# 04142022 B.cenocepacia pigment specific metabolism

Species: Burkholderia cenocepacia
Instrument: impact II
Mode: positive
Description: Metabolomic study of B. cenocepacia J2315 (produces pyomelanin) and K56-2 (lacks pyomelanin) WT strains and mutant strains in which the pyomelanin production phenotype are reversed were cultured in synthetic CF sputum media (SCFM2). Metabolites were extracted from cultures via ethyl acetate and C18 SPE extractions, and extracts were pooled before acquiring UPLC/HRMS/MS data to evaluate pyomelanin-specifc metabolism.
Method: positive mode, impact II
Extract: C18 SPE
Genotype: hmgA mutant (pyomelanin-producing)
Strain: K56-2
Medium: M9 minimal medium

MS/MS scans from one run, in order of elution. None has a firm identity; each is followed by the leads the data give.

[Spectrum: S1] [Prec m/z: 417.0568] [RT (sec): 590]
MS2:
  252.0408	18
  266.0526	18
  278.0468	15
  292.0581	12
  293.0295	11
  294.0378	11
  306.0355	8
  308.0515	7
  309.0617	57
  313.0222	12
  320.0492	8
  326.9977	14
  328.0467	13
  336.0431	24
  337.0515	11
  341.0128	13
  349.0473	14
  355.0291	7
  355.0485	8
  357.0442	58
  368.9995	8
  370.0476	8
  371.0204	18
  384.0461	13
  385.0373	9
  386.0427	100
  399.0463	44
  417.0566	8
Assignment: Mass differences fit H2O to 399.0463. No formula scored well. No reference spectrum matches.

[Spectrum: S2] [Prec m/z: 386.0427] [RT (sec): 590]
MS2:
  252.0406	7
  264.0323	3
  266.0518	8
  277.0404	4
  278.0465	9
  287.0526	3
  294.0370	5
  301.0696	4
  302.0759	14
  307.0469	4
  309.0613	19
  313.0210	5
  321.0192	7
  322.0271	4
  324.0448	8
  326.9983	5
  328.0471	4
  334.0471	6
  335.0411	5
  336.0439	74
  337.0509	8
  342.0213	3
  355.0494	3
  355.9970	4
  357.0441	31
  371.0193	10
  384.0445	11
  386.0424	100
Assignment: Reads as iron adduct ion (FeC18H18O6+).

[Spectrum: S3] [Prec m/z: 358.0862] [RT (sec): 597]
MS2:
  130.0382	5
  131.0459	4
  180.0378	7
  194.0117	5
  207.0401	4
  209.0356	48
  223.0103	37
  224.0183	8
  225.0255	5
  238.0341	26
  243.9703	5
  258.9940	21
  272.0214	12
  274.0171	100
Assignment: Formula candidates: C13H16N3O9+ 0.10. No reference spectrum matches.

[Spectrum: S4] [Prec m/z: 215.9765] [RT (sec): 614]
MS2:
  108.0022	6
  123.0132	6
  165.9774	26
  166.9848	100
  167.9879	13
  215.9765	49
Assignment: Likely inorganic or metal-containing ion.

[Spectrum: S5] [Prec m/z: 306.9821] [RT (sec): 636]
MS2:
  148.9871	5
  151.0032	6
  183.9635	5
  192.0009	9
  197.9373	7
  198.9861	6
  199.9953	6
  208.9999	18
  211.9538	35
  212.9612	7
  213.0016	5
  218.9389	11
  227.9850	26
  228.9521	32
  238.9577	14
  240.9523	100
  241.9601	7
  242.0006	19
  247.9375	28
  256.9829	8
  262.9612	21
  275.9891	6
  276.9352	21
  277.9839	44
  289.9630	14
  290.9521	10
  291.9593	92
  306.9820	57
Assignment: Likely inorganic or metal-containing ion.

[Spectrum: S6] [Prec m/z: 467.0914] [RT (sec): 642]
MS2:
  180.0386	4
  209.0363	30
  223.0114	22
  224.0196	6
  238.0349	27
  258.9955	17
  272.0234	12 [C12H12Cl2NO2+]
  274.0190	100 [C15H10Cl2N+]
Assignment: Best ion formula, uncertain: C25H21Cl2N2O3+.

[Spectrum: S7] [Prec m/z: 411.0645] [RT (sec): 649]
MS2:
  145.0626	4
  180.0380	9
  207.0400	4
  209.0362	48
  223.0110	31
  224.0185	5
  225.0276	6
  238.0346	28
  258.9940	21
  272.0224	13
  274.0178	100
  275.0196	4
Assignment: Formula candidates: C20H15N2O6S+ 0.10. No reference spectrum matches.

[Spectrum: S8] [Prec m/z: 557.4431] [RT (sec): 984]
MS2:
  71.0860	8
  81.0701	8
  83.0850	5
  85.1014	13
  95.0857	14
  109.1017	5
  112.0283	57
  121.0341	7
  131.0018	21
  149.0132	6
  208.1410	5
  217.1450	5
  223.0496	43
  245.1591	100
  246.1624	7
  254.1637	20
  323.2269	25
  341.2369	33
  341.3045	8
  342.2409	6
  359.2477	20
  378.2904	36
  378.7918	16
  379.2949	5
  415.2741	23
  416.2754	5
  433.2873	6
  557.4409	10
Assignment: Low-mass fragments fit 109.1017 C8H13+, 95.0857 C7H11+, 85.1014 C6H13+, 81.0701 C6H9+, 71.0860 C5H11+. No formula scored well. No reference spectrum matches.
